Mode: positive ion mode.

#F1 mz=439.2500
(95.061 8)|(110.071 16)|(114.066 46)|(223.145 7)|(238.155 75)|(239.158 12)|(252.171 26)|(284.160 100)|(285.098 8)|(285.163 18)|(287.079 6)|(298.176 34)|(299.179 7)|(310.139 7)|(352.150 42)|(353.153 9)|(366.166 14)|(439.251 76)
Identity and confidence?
By mass alone: 114.066 C4H8N3O+, 110.071 C5H8N3+, 95.061 C5H7N2+. Commonly read as 110.071 (histidine immonium), though other structures fit. Observed at 3.0 min.

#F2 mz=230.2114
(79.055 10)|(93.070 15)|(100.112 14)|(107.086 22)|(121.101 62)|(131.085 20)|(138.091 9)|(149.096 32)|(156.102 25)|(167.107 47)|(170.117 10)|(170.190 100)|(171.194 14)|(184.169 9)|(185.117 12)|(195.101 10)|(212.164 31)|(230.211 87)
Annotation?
Best ion formula, uncertain: C13H28NO2+. Observed at 3.0 min.
Fragment ions: 79.055: C6H7+; 93.070: C7H9+; 100.112: C6H14N+; 107.086: C8H11+; 170.190: C11H24N+; 184.169: C11H22NO+; 230.211: C13H28NO2+ (precursor)

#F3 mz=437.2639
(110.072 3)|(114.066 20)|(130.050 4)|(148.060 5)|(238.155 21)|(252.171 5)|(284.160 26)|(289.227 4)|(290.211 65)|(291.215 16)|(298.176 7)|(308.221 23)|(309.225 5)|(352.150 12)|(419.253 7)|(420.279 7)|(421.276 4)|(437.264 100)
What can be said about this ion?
Precursor loses C5H7NO3 to 308.221. By mass alone: 130.050 C5H8NO3+, 114.066 C4H8N3O+, 110.072 C5H8N3+. Observed at 3.0 min.

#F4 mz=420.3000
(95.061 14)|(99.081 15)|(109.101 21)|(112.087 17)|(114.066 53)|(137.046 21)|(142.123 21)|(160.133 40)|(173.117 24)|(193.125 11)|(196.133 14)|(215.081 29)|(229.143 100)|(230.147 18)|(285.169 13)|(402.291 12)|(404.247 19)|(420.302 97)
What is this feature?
Precursor loses H2O to 402.291. By mass alone: 142.123 C8H16NO+, 137.046 C5H5N4O+, 114.066 C4H8N3O+, 112.087 C5H10N3+, 109.101 C8H13+, 99.081 C6H11O+, 95.061 C5H7N2+. Observed at 3.0 min.

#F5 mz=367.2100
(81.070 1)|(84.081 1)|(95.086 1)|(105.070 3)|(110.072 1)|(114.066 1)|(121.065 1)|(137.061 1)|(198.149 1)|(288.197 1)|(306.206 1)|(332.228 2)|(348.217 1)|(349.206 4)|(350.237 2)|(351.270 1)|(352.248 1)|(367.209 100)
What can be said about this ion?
By mass alone: 121.065 C8H9O+, 114.066 C4H8N3O+, 110.072 C5H8N3+, 105.070 C8H9+, 95.086 C7H11+, 84.081 C5H10N+, 81.070 C6H9+. Commonly read as 110.072 (histidine immonium), 84.081 (lysine or pipecolate immonium), though other structures fit. Observed at 3.0 min.

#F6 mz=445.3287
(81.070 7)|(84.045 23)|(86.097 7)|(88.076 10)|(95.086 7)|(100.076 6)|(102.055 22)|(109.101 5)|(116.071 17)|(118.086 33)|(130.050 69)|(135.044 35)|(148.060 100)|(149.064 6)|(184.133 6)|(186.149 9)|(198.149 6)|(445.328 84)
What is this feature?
By mass alone: 130.050 C5H8NO3+, 118.086 C5H12NO2+, 116.071 C5H10NO2+, 109.101 C8H13+, 102.055 C4H8NO2+, 100.076 C5H10NO+, 95.086 C7H11+, 88.076 C4H10NO+, 86.097 C5H12N+, 84.045 C4H6NO+, 81.070 C6H9+. Commonly read as 84.045 (glutamate or glutamine fragment), though other structures fit. Observed at 2.9 min.

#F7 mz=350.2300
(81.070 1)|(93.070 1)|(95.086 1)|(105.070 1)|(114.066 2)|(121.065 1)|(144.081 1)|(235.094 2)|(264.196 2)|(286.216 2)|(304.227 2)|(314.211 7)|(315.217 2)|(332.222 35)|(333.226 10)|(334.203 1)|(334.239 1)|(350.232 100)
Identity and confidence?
Best ion formula, uncertain: C18H33NNaO4+. Another ion of the same compound would help confirm this. Observed at 3.0 min.

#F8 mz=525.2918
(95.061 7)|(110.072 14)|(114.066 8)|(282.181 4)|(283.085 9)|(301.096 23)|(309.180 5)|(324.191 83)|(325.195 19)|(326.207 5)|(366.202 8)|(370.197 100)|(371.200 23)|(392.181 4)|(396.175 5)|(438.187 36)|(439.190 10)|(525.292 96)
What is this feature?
By mass alone: 114.066 C4H8N3O+, 110.072 C5H8N3+, 95.061 C5H7N2+. Observed at 3.0 min.

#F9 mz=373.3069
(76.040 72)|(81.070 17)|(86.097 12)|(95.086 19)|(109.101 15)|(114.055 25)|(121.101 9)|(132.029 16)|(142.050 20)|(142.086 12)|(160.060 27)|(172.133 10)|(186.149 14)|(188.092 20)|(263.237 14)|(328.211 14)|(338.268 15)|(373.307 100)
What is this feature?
By mass alone: 142.050 C6H8NO3+, 114.055 C5H8NO2+, 109.101 C8H13+, 95.086 C7H11+, 86.097 C5H12N+, 81.070 C6H9+, 76.040 C2H6NO2+. Commonly read as 86.097 (leucine or isoleucine immonium), though other structures fit. Observed at 3.0 min.

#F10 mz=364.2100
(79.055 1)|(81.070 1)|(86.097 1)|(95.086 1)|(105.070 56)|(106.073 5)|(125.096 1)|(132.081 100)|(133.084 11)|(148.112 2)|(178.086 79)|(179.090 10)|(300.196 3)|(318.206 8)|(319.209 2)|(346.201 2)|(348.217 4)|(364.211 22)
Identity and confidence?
Best ion formula, uncertain: C20H30NO5+. Observed at 3.0 min.
Fragment ions: 105.070: C8H9+; 132.081: C9H10N+; 178.086: C10H12NO2+; 318.206: C19H28NO3+; 364.211: C20H30NO5+ (precursor)

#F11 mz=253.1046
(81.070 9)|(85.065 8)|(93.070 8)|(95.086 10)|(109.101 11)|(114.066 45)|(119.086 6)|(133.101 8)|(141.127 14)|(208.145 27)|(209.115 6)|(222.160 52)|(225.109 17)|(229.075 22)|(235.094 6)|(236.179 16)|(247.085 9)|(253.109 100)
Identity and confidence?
Precursor loses H2O to 235.094, CO to 225.109, CO2 to 209.115. By mass alone: 114.066 C4H8N3O+, 109.101 C8H13+, 95.086 C7H11+, 93.070 C7H9+, 85.065 C5H9O+, 81.070 C6H9+. Observed at 3.0 min.

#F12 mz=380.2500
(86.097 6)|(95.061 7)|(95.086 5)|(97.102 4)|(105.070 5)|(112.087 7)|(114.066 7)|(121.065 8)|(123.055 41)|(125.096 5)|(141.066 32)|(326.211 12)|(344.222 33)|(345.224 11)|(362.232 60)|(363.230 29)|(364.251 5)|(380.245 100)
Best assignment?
By mass alone: 141.066 C6H9N2O2+, 123.055 C6H7N2O+, 121.065 C8H9O+, 114.066 C4H8N3O+, 112.087 C5H10N3+, 105.070 C8H9+, 97.102 C7H13+, 95.086 C7H11+, 95.061 C5H7N2+, 86.097 C5H12N+. Observed at 3.0 min.

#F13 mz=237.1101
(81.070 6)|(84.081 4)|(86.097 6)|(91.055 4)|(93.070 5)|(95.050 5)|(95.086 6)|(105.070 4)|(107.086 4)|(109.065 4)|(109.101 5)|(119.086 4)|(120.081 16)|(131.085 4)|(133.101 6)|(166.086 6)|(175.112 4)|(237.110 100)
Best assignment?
By mass alone: 131.085 C10H11+, 120.081 C8H10N+, 109.101 C8H13+, 109.065 C7H9O+, 107.086 C8H11+, 95.086 C7H11+, 95.050 C6H7O+, 93.070 C7H9+, 86.097 C5H12N+, 84.081 C5H10N+, 81.070 C6H9+. Commonly read as 120.081 (phenylalanine immonium), 86.097 (leucine or isoleucine immonium), 84.081 (lysine or pipecolate immonium), though other structures fit. Observed at 3.0 min.

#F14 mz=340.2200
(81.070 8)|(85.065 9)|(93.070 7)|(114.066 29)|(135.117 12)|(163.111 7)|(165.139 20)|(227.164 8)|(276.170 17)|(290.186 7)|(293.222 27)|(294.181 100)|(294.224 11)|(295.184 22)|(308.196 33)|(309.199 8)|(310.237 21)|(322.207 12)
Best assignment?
By mass alone: 135.117 C10H15+, 114.066 C4H8N3O+, 93.070 C7H9+, 85.065 C5H9O+, 81.070 C6H9+. Observed at 3.0 min.

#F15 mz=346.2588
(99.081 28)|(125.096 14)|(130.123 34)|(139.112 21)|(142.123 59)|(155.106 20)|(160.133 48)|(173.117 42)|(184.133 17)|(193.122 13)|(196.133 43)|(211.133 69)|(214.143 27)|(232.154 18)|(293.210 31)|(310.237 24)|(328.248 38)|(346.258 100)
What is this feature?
Ion C18H36NO5+, likely [M+H]+ of C18H35NO5; structure open. Observed at 3.0 min.
Fragment ions: 99.081: C6H11O+; 130.123: C7H16NO+; 139.112: C9H15O+; 142.123: C8H16NO+; 155.106: C9H15O2+; 160.133: C8H18NO2+; 173.117: C9H17O3+; 184.133: C10H18NO2+; 214.143: C11H20NO3+; 232.154: C11H22NO4+; 310.237: C18H32NO3+; 328.248: C18H34NO4+; 346.258: C18H36NO5+ (precursor)

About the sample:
Organism listed for the study: Homo sapiens
MS platform: Q Exactive
Preparation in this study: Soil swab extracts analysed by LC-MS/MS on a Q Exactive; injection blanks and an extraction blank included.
Health: post rupture
Treatment: corpse decomposition
Setting: pine forest
Material: soil beneath corpse left hip
Time: 14 days since placement
Data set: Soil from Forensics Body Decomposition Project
